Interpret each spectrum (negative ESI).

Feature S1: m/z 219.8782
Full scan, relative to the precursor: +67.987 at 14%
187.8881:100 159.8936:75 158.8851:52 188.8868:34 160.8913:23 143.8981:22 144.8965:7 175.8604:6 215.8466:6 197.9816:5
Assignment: Likely inorganic or metal-containing ion. Confidence 0.80. Eluted at 20.3 min. Collision energy 21.5.

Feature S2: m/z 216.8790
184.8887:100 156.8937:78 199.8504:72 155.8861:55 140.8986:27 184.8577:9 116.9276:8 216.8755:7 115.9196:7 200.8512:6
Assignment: Likely inorganic or metal-containing ion. Confidence 0.80. The spectrum may be mixed. Eluted at 20.3 min. Collision energy 21.5.

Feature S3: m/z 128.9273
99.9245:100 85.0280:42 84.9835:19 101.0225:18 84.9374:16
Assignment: Likely inorganic or metal-containing ion. A better scan would help confirm this. Confidence 0.78. The spectrum may be mixed. Eluted at 20.3 min. Collision energy 21.5.

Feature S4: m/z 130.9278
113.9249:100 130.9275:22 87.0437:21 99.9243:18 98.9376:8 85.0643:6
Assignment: Likely inorganic or metal-containing ion. Confidence 0.80. Eluted at 20.3 min. Collision energy 21.5.

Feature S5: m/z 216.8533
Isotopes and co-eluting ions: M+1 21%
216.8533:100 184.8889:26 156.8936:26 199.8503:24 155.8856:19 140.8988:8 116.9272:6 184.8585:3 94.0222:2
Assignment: Likely inorganic or metal-containing ion. Confidence 0.80. Eluted at 20.3 min. Collision energy 21.5.

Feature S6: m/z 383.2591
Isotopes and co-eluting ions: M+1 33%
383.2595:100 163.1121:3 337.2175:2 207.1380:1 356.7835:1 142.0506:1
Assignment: Tentative composition C25H35O3-. Confidence 0.89. Eluted at 20.3 min. Collision energy 21.5.
Chance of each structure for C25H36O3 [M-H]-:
- CCOC(c1cc(C)cc(C(C)(C)C)c1O)c1cc(C)cc(C(C)(C)C)c1O: 0.12
- other: 0.88
Assigned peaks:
- 383.2595: C25H35O3- (precursor)
- 337.2175: C23H29O2-
- 207.1380: C13H19O2-
- 163.1121: C11H15O-

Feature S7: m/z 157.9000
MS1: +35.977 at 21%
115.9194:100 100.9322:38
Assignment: Likely inorganic or metal-containing ion. Confidence 0.80. Eluted at 20.3 min. Collision energy 21.5.

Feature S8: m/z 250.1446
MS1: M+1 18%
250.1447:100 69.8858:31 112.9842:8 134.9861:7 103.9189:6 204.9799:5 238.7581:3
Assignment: Likely inorganic or metal-containing ion. A better scan would help confirm this. Confidence 0.78. Eluted at 20.3 min. Collision energy 21.5.

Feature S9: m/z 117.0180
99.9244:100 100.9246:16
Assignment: Likely inorganic or metal-containing ion. A better scan would help confirm this. Confidence 0.78. The spectrum may be mixed. Eluted at 20.4 min. Collision energy 21.5.

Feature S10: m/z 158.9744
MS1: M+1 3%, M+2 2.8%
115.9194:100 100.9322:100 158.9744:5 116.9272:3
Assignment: Likely inorganic or metal-containing ion. Confidence 0.80. Eluted at 20.4 min. Collision energy 21.5.

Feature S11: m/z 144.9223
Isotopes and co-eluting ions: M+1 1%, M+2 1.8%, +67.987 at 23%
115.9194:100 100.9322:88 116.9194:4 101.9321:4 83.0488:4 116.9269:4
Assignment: Likely inorganic or metal-containing ion. Confidence 0.80. Eluted at 20.4 min. Collision energy 21.5.

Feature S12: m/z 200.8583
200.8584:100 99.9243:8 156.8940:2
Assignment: Likely inorganic or metal-containing ion. A better scan would help confirm this. Confidence 0.78. Eluted at 20.4 min. Collision energy 21.5.

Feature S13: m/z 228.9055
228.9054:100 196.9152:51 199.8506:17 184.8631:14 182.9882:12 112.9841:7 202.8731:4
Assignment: Likely inorganic or metal-containing ion. Confidence 0.80. Eluted at 20.4 min. Collision energy 21.5.

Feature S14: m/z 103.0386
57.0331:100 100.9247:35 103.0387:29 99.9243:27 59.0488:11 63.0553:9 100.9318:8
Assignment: Losses from the precursor: CH2O2 to 57.0331. No formula scored well. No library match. The spectrum may be mixed. Eluted at 20.4 min. Collision energy 21.5.

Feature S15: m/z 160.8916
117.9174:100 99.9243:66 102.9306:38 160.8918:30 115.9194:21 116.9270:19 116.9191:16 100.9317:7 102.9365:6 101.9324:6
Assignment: Likely inorganic or metal-containing ion. Confidence 0.80. The spectrum may be mixed. Eluted at 20.4 min. Collision energy 21.5.

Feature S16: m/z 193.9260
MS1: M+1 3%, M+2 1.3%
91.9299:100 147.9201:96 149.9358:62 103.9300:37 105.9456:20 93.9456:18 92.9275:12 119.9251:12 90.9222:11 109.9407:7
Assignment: Likely inorganic or metal-containing ion. Confidence 0.80. Eluted at 20.4 min. Collision energy 21.5.

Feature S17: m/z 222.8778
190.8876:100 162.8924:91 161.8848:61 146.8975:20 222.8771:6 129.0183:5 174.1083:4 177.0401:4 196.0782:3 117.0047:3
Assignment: Likely inorganic or metal-containing ion. Confidence 0.80. Eluted at 20.4 min. Collision energy 21.5.

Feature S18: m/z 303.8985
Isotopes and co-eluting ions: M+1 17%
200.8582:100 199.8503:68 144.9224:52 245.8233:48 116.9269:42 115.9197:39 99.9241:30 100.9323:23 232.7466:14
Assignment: Likely inorganic or metal-containing ion. Confidence 0.80. Eluted at 20.4 min. Collision energy 21.5.

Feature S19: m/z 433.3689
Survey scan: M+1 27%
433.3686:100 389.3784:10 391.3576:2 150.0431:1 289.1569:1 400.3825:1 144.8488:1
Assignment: Tentative composition C28H49O3-. Confidence 0.88. Eluted at 20.4 min. Collision energy 21.5.
Assigned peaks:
- 433.3686: C28H49O3- (precursor)
- 391.3576: C26H47O2-
- 389.3784: C27H49O-

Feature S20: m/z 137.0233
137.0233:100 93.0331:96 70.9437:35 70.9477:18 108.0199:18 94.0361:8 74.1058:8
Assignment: Losses from the precursor: CO2 to 93.0331. No formula scored well. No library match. The spectrum may be mixed. Eluted at 20.4 min. Collision energy 21.5.

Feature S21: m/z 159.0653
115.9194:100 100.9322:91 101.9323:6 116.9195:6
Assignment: Likely inorganic or metal-containing ion. Confidence 0.80. The spectrum may be mixed. Eluted at 20.4 min. Collision energy 21.5.

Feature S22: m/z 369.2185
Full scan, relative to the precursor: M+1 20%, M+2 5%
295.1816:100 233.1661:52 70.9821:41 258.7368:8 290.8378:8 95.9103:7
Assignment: Tentative composition C22H29N2O3-. A better scan would help confirm this. Confidence 0.82. Eluted at 20.4 min. Collision energy 21.5.
Assigned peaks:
- 295.1816: C19H23N2O-
- 233.1661: C14H21N2O-

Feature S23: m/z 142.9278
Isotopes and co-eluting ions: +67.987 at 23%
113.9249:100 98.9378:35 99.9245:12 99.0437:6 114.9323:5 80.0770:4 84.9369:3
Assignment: Likely inorganic or metal-containing ion. Confidence 0.80. Eluted at 20.4 min. Collision energy 21.5.

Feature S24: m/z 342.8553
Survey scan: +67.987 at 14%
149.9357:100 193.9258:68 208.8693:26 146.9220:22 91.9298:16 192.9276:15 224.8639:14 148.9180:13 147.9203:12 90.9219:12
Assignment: Likely inorganic or metal-containing ion. Confidence 0.80. Eluted at 20.4 min. Collision energy 21.5.

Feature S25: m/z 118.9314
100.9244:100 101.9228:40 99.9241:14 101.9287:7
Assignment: Likely inorganic or metal-containing ion. Confidence 0.80. The spectrum may be mixed. Eluted at 20.4 min. Collision energy 21.5.

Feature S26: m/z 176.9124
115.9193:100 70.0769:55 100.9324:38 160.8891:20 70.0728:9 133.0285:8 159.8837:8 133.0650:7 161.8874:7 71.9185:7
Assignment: Likely inorganic or metal-containing ion. Confidence 0.80. Eluted at 20.4 min. Collision energy 21.5.

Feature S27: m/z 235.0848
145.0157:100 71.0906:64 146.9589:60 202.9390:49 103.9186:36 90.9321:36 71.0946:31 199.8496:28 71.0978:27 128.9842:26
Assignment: Likely inorganic or metal-containing ion. A better scan would help confirm this. Confidence 0.78. Eluted at 20.4 min. Collision energy 21.5.

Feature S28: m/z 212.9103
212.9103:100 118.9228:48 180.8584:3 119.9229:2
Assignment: Likely inorganic or metal-containing ion. Confidence 0.80. Eluted at 20.4 min. Collision energy 21.5.

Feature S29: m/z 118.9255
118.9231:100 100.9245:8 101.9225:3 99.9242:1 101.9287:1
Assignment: Likely inorganic or metal-containing ion. Confidence 0.80. Eluted at 20.4 min. Collision energy 21.5.

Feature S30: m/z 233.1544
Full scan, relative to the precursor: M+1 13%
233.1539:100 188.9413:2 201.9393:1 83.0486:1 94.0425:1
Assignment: Likely inorganic or metal-containing ion. A better scan would help confirm this. Confidence 0.78. Eluted at 20.4 min. Collision energy 21.5.

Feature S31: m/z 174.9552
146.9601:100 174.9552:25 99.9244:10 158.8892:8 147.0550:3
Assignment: Likely inorganic or metal-containing ion. A better scan would help confirm this. Confidence 0.78. Eluted at 20.4 min. Collision energy 21.5.

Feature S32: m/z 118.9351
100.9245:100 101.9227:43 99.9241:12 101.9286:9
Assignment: Likely inorganic or metal-containing ion. Confidence 0.80. The spectrum may be mixed. Eluted at 20.5 min. Collision energy 21.5.

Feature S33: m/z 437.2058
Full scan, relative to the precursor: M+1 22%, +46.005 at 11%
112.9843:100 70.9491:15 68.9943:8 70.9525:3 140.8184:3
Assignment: Tentative composition C23H30N2NaO5-. This ion alone may not settle the call. Eluted at 20.5 min. Collision energy 21.5.

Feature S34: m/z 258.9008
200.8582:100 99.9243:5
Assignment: Likely inorganic or metal-containing ion. A better scan would help confirm this. Confidence 0.78. Eluted at 20.5 min. Collision energy 21.5.

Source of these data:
Species: Solanum lycopersicum
MS platform: Thermo Q Exactive Plus Orbitrap
Material: roots
Extract: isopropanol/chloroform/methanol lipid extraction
Treatment: hypoxia (48 h waterlogging)
Strain: Moneymaker
Method: C30 reversed phase, negative mode
This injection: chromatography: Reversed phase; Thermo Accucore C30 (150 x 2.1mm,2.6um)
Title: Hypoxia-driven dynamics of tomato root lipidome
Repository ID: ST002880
